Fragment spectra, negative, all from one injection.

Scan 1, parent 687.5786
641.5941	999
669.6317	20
Reads as inorganic or metal-containing ion. Estimated probability 0.65. It comes off at 104.7 min. CE 35.

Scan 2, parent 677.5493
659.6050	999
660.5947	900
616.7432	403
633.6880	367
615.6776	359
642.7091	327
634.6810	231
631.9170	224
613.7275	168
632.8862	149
Reads as inorganic or metal-containing ion. Estimated probability 0.65. It comes off at 104.8 min. CE 35.

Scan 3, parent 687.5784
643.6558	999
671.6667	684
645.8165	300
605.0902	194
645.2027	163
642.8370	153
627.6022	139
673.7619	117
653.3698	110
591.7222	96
Reads as inorganic or metal-containing ion. Estimated probability 0.65. It comes off at 104.8 min. CE 35.

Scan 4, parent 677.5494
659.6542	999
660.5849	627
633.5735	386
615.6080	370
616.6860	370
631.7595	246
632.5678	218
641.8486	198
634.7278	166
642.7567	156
Reads as inorganic or metal-containing ion. Estimated probability 0.65. It comes off at 104.9 min. CE 35.

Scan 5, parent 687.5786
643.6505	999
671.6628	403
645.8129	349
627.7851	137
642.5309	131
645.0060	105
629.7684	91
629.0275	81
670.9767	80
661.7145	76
Reads as inorganic or metal-containing ion. Estimated probability 0.65. It comes off at 104.9 min. CE 35.

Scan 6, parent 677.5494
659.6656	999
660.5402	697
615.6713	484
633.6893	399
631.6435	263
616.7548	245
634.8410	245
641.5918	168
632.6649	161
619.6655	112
Reads as inorganic or metal-containing ion. Estimated probability 0.65. It comes off at 104.9 min. CE 35.

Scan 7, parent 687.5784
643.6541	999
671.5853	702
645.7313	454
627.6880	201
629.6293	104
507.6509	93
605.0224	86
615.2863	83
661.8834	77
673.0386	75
Reads as inorganic or metal-containing ion. This scan alone may not settle the call. Estimated probability 0.78. It comes off at 104.9 min. CE 35.

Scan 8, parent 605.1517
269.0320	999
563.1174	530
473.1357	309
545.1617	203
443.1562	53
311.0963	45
Tentative composition C28H29O15-. This scan alone may not settle the call. It comes off at 105.1 min. CE 35.

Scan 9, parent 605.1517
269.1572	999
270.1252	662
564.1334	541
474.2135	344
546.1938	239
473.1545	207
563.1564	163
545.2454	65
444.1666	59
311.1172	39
Tentative composition C28H29O15-. This scan alone may not settle the call. It comes off at 105.1 min. CE 35.

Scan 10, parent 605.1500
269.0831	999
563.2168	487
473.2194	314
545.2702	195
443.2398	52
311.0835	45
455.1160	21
Tentative composition C28H29O15-. This scan alone may not settle the call. Estimated probability 0.80. It comes off at 105.1 min. CE 35.
Annotated peaks: 269.0831: C16H13O4-

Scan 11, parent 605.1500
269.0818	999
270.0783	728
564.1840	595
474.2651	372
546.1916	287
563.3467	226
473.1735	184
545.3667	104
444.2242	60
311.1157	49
Tentative composition C28H29O15-. This scan alone may not settle the call. Much of the strong signal is not assigned to this ion. It comes off at 105.1 min. CE 35.

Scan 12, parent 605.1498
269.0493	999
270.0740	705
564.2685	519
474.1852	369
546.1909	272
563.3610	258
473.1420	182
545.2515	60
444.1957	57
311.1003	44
Tentative composition C28H29O15-. This scan alone may not settle the call. It comes off at 105.2 min. CE 35.

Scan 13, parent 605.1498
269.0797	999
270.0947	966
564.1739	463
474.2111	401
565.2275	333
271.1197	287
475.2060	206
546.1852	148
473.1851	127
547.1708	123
Tentative composition C28H29O15-. This scan alone may not settle the call. It comes off at 105.2 min. CE 35.

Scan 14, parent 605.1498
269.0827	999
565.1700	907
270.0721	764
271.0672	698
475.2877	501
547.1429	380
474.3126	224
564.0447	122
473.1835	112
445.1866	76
Tentative composition C28H29O15-. This scan alone may not settle the call. It comes off at 105.2 min. CE 35.

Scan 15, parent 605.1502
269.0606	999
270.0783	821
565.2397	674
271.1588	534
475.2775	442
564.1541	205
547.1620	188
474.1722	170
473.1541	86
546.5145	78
Tentative composition C28H29O15-. This scan alone may not settle the call. Much of the strong signal is not assigned to this ion. It comes off at 105.2 min. CE 35.

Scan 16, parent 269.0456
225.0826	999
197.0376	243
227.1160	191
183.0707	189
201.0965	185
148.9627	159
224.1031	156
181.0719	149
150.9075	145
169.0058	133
Tentative composition C15H9O5-. This scan alone may not settle the call. Much of the strong signal is not assigned to this ion. It comes off at 105.3 min. CE 35.

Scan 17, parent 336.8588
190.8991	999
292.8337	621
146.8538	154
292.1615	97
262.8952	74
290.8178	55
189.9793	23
Reads as inorganic or metal-containing ion. Estimated probability 0.65. It comes off at 105.3 min. CE 35.

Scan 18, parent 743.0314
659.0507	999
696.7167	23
Candidate ion formulas, none certain: C24H24O25P-, score 0.34. It comes off at 105.3 min. CE 35.

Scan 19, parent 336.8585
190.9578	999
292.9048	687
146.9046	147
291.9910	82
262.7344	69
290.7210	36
Reads as inorganic or metal-containing ion. Estimated probability 0.65. It comes off at 105.4 min. CE 35.

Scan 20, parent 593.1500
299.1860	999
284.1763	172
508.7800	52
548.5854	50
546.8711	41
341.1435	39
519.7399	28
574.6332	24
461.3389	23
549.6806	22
Tentative composition C27H29O15-. This scan alone may not settle the call. It comes off at 105.4 min. CE 35.

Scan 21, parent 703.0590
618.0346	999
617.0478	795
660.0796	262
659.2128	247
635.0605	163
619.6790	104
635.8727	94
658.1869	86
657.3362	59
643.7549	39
Candidate ion formulas, none certain: C19H22F3N2O23-, score 0.99. The first would be C19H23F3N2O23 as [M-H]-. It comes off at 105.4 min. CE 35.

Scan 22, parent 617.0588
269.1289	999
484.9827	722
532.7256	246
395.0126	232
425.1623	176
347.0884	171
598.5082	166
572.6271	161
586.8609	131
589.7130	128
Candidate ion formulas, none certain: C18H21N2O22-, score 0.39. It comes off at 105.4 min. CE 35.

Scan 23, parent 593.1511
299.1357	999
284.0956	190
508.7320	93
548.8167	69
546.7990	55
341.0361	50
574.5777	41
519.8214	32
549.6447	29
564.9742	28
Tentative composition C27H29O15-. It comes off at 105.4 min. CE 35.

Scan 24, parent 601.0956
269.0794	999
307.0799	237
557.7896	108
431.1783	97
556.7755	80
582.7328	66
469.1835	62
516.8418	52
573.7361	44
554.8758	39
Candidate ion formulas, none certain: C17H31O19P2-, score 0.18. It comes off at 105.5 min. CE 35.

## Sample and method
Listed for the study as a whole: Petroselinum crispum, blank sample
Acquired on: LTQ-FT (Thermo Fisher Scientific)
Sample metadata: organism: Petroselinum crispum; tissue: shoot; treatment: greenhouse grown; cultivar: Paramount
Data set: LC-MS analysis of parsley
